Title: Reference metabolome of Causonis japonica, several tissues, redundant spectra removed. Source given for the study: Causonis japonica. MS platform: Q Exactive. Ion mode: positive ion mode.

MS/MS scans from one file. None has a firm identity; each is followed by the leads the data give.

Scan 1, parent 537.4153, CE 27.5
strong (>30%): 57.0707 [C4H9+] 67.0551 [C5H7+] 79.0550 [C6H7+] 81.0706 [C6H9+] 91.0549 [C7H7+] 93.0705 [C7H9+] 95.0861 [C7H11+] 281.1749 [C16H25O4+] 313.2737 [C19H37O3+] 519.4050 [C32H55O5+ loss of H2O]
Call: Best ion formula, uncertain: C32H57O6+. Estimated probability 0.78.

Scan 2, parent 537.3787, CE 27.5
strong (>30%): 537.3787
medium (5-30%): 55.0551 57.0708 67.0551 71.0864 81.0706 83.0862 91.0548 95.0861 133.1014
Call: Small ions: 133.1014 C10H13+, 95.0861 C7H11+, 91.0548 C7H7+, 83.0862 C6H11+, 81.0706 C6H9+. Possible markers: 91.0548 (benzyl or tropylium).

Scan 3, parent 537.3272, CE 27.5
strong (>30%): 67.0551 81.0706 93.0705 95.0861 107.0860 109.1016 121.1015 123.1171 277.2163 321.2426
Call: Small ions: 123.1171 C9H15+, 121.1015 C9H13+, 109.1016 C8H13+, 107.0860 C8H11+, 95.0861 C7H11+, 93.0705 C7H9+, 81.0706 C6H9+.

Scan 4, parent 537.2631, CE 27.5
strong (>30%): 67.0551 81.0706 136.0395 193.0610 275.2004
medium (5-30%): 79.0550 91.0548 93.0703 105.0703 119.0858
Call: Tentative formulas, best first: C27H41N2O7S+, score 0.32. Small ions: 119.0858 C9H11+, 105.0703 C8H9+, 93.0703 C7H9+, 91.0548 C7H7+, 81.0706 C6H9+, 79.0550 C6H7+. Possible markers: 91.0548 (benzyl or tropylium).

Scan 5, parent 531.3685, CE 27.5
strong (>30%): 67.0551 [C5H7+] 81.0706 [C6H9+] 91.0549 [C7H7+] 93.0705 [C7H9+] 105.0703 [C8H9+] 107.0860 [C8H11+] 109.1015 [C8H13+] 133.1013 [C10H13+] 253.1435 [C14H21O4+] 531.3676 [C32H51O6+ precursor]
Call: Likely formula C32H50O6 ([M+H]+, ion C32H51O6+). Estimated probability 0.76.

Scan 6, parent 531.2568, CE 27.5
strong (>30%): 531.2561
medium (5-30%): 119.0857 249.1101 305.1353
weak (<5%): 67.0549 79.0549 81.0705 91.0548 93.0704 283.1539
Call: Small ions: 119.0857 C9H11+, 93.0704 C7H9+, 91.0548 C7H7+, 81.0705 C6H9+, 79.0549 C6H7+, 67.0549 C5H7+. Possible markers: 91.0548 (benzyl or tropylium).

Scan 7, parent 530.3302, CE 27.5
strong (>30%): 86.0970 [C5H12N+] 530.3298 [C23H44N7O7+ precursor]
medium (5-30%): 70.0659 [C4H8N+] 72.0815 [C4H10N+] 74.0608 [C3H8NO+] 114.0917 [C6H12NO+] 116.0709 [C5H10NO2+] 158.0925 [C6H12N3O2+] 175.1192 [C6H15N4O2+] 187.1441 [C9H19N2O2+]
Call: Best ion formula, uncertain: C23H44N7O7+. Estimated probability 0.66.

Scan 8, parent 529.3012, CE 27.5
strong (>30%): 275.2005 [C18H27O2+] 349.2372 [C21H33O4+]
medium (5-30%): 67.0550 [C5H7+] 79.0549 [C6H7+] 81.0705 [C6H9+] 91.0548 [C7H7+] 93.0705 [C7H9+] 95.0862 [C7H11+] 105.0703 [C8H9+] 107.0860 [C8H11+]
Call: Likely formula C27H44O10 ([M+H]+, ion C27H45O10+). Estimated probability 0.80.

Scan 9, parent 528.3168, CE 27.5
strong (>30%): 116.1073 [C6H14NO+] 214.1803 [C12H24NO2+] 298.2377 [C17H32NO3+] 430.2437 [C21H36NO8+ loss of C6H10O]
medium (5-30%): 67.0551 [C5H7+] 81.0706 [C6H9+] 86.0607 [C4H8NO+] 95.0862 [C7H11+] 282.2427 [C17H32NO2+] 528.3177 [C27H46NO9+ precursor]
Call: Best ion formula, uncertain: C27H46NO9+. Estimated probability 0.57.

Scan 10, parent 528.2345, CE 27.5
strong (>30%): 265.0973 [C16H13N2O2+] 311.1025 [C17H15N2O4+] 339.0967 [C15H17NO8+•] 371.1239 [C19H19N2O6+] 464.1822 [C25H26N3O6+ loss of C2H8O2]
medium (5-30%): 237.1022 [C15H13N2O+] 293.0920 [C17H13N2O3+] 321.0870 [C18H13N2O4+] 353.1135 [C19H17N2O5+] 496.2082 [C26H30N3O7+ loss of CH4O]
Call: Best ion formula, uncertain: C27H34N3O8+. Estimated probability 0.83.

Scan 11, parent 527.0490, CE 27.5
strong (>30%): 271.0599 [C15H11O5+]
weak (<5%): 119.0493 153.0181 272.0632 333.1188 447.0916 527.0490 [C21H19O14S+ precursor]
Call: [M+H]+ of C21H18O14S; a weak lead is O=C(O)C1OC(Oc2cc(O)c3c(=O)cc(-c4ccc(OS(=O)(=O)O)cc4)oc3c2)C(O)C(O)C1O or something close to it. Class: Flavonoids. Estimated probability 0.51.
Possible structures for C21H18O14S [M+H]+ (probability): O=C(O)C1OC(Oc2cc(O)c3c(=O)cc(-c4ccc(OS(=O)(=O)O)cc4)oc3c2)C(O)C(O)C1O (0.42) | O=C(O)C1OC(Oc2cc(O)c3c(=O)cc(-c4ccc(O)cc4)oc3c2)C(OS(=O)(=O)O)C(O)C1O (0.06) | none of these (0.52)

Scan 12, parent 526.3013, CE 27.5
strong (>30%): 163.1117 [C11H15O+] 227.1278 [C12H19O4+] 283.1539 [C15H23O5+] 491.2638 [C27H39O8+ loss of H2O + NH3]
medium (5-30%): 79.0548 [C6H7+] 93.0704 [C7H9+] 95.0860 [C7H11+] 107.0859 [C8H11+] 135.1170 [C10H15+] 145.1012 [C11H13+]
Call: Likely formula C27H40O9 ([M+NH4]+, ion C27H44NO9+). Estimated probability 0.89.

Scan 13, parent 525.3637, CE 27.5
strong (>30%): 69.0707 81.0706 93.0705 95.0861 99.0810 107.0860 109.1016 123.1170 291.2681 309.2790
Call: Small ions: 123.1170 C9H15+, 109.1016 C8H13+, 107.0860 C8H11+, 99.0810 C6H11O+, 95.0861 C7H11+, 93.0705 C7H9+, 81.0706 C6H9+, 69.0707 C5H9+.

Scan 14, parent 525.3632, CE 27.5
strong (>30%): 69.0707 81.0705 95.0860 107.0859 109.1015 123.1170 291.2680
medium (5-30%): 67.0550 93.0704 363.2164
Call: Small ions: 123.1170 C9H15+, 109.1015 C8H13+, 107.0859 C8H11+, 95.0860 C7H11+, 93.0704 C7H9+, 81.0705 C6H9+, 69.0707 C5H9+, 67.0550 C5H7+.

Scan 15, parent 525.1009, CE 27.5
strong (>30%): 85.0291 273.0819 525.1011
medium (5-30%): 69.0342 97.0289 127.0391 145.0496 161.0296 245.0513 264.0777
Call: Small ions: 127.0391 C6H7O3+, 97.0289 C5H5O2+, 85.0291 C4H5O2+, 69.0342 C4H5O+.

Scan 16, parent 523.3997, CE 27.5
strong (>30%): 57.0708 [C4H9+] 211.1330 [C12H19O3+] 523.3992 [C31H55O6+ precursor]
medium (5-30%): 67.0551 [C5H7+] 81.0342 [C5H5O+] 81.0706 [C6H9+] 83.0862 [C6H11+] 91.0548 [C7H7+] 193.1225 [C12H17O2+] 267.1598 [C15H23O4+]
Call: Best ion formula, uncertain: C31H55O6+. Estimated probability 0.81.

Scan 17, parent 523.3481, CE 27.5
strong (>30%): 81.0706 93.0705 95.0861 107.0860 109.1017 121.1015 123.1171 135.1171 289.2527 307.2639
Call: Small ions: 135.1171 C10H15+, 123.1171 C9H15+, 121.1015 C9H13+, 109.1017 C8H13+, 107.0860 C8H11+, 95.0861 C7H11+, 93.0705 C7H9+, 81.0706 C6H9+.

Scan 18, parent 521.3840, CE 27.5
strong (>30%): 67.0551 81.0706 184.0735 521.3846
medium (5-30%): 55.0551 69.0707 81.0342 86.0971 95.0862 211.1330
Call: Small ions: 95.0862 C7H11+, 86.0971 C5H12N+, 81.0706 C6H9+, 81.0342 C5H5O+.

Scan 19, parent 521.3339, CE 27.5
strong (>30%): 67.0551 [C5H7+] 81.0706 [C6H9+] 95.0861 [C7H11+] 109.1016 [C8H13+] 123.1171 [C9H15+] 305.2475
medium (5-30%): 69.0707 [C5H9+] 93.0705 [C7H9+] 121.1014 [C9H13+] 323.2581 [C20H35O3+]
Call: Likely formula C26H48O10 ([M+H]+, ion C26H49O10+). Estimated probability 0.75.

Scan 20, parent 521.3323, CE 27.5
strong (>30%): 69.0707 [C5H9+] 81.0706 [C6H9+] 93.0704 [C7H9+] 95.0861 [C7H11+] 107.0860 [C8H11+] 109.1015 [C8H13+] 121.1014 [C9H13+] 123.1169 [C9H15+] 135.1169 [C10H15+] 305.2473
Call: Likely formula C26H48O10 ([M+H]+, ion C26H49O10+). Estimated probability 0.75.

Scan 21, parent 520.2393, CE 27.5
strong (>30%): 71.0499 [C4H7O+] 85.0290 [C4H5O2+] 129.0548 [C6H9O3+] 195.1016 [C11H15O3+]
medium (5-30%): 57.0344 [C3H5O+] 83.0498 [C5H7O+] 147.0652 [C6H11O4+] 154.0624 [C8H10O3+•] 163.0753 [C10H11O2+] 305.1384
Call: [M+NH4]+ of C23H34O12; a weak lead is C=CCc1cc(OC)c(OC2OC(COC3OC(C)C(O)C(O)C3O)C(O)C(O)C2O)c(OC)c1 or something close to it. Class: Organooxygen compounds. Estimated probability 0.52.
Possible structures for C23H34O12 [M+NH4]+ (probability): C=CCc1cc(OC)c(OC2OC(COC3OC(C)C(O)C(O)C3O)C(O)C(O)C2O)c(OC)c1 (0.38) | none of these (0.62)

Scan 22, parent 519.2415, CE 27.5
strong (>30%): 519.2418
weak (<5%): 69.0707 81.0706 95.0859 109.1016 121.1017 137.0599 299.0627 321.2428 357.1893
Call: Losses from the precursor: C6H10O5 to 357.1893. Small ions: 121.1017 C9H13+, 109.1016 C8H13+, 95.0859 C7H11+, 81.0706 C6H9+.

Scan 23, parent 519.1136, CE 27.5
strong (>30%): 271.0601 [C15H11O5+]
weak (<5%): 119.0494 153.0182 272.0633 433.1131 519.1142 [C24H23O13+ precursor]
Call: Likely O=C(O)CC(=O)OCC1OC(Oc2cc(O)c3c(=O)cc(-c4ccc(O)cc4)oc3c2)C(O)C(O)C1O or a close isomer (C24H22O13, [M+H]+). Estimated probability 0.84.

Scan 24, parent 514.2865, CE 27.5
strong (>30%): 81.0342 [C5H5O+] 193.1225 [C12H17O2+] 267.1593 [C15H23O4+] 285.1699
medium (5-30%): 83.0862 [C6H11+] 91.0548 [C7H7+] 95.0498 [C6H7O+] 111.0809 [C7H11O+] 157.1015 [C12H13+] 175.1118 [C12H15O+]
Call: Likely formula C22H40O12 ([M+NH4]+, ion C22H44NO12+). Estimated probability 0.96.

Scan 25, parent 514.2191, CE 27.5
strong (>30%): 265.0974 [C16H13N2O2+] 311.1026 [C17H15N2O4+] 339.0977 [C18H15N2O5+] 371.1241 [C19H19N2O6+] 464.1822 [C25H26N3O6+ loss of CH6O2]
medium (5-30%): 146.0602 [C9H8NO+] 237.1022 [C15H13N2O+] 293.0922 [C17H13N2O3+] 321.0874 [C18H13N2O4+] 353.1129 [C19H17N2O5+]
Call: Best ion formula, uncertain: C26H32N3O8+. Estimated probability 0.66.

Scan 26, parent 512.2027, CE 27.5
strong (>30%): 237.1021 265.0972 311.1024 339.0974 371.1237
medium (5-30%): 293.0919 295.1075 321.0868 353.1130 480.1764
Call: Tentative formulas, best first: C26H30N3O8+, score 0.31. Losses from the precursor: CH4O to 480.1764.

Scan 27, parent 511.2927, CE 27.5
strong (>30%): 67.0550 [C5H7+] 69.0707 [C5H9+] 79.0549 [C6H7+] 81.0342 [C5H5O+] 81.0706 [C6H9+] 91.0548 [C7H7+] 93.0704 [C7H9+] 97.0653 [C6H9O+] 105.0703 [C8H9+] 511.2923 [C27H43O9+ precursor]
Call: Best ion formula, uncertain: C27H43O9+. Estimated probability 0.81.

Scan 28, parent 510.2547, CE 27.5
strong (>30%): 97.0653 [C6H9O+] 111.0808 [C7H11O+] 155.1430 [C10H19O+] 183.1380 [C11H19O2+] 201.1486 [C11H21O3+]
medium (5-30%): 69.0707 [C5H9+] 79.0549 [C6H7+] 81.0706 [C6H9+] 85.0291 [C4H5O2+] 287.1281
Call: Best ion formula, uncertain: C22H40NO12+. Estimated probability 0.57.

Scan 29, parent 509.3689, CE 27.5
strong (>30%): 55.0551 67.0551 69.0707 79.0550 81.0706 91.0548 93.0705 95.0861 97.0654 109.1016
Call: Tentative formulas, best first: C26H53O9+, score 0.72. Top candidate: [M+H]+ of C26H52O9. Assuming C26H53O9+: fragment formulas: 109.1016 C8H13+, 97.0654 C6H9O+, 95.0861 C7H11+, 93.0705 C7H9+, 91.0548 C7H7+, 81.0706 C6H9+, 79.0550 C6H7+, 69.0707 C5H9+, 67.0551 C5H7+, 55.0551 C4H7+.

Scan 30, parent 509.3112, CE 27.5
strong (>30%): 55.0551 [C4H7+] 67.0551 [C5H7+] 79.0549 [C6H7+] 81.0342 [C5H5O+] 81.0706 [C6H9+] 91.0548 [C7H7+] 93.0704 [C7H9+] 95.0497 [C6H7O+] 109.1015 [C8H13+] 459.2743 [C27H39O6+ loss of CH6O2]
Call: Best ion formula, uncertain: C28H45O8+. Estimated probability 0.78.
